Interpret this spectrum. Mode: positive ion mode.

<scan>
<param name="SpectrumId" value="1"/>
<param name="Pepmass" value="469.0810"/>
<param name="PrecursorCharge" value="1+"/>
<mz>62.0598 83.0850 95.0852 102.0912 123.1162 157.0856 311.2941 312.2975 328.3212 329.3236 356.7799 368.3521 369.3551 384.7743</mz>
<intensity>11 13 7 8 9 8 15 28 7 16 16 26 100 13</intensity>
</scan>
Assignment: Fragments with one fitting formula: 123.1162 C9H15+, 83.0850 C6H11+, 62.0598 C2H8NO+. Observed at 17.7 min.

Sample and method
Source: Homo sapiens
Instrument: Orbitrap Eclipse
Run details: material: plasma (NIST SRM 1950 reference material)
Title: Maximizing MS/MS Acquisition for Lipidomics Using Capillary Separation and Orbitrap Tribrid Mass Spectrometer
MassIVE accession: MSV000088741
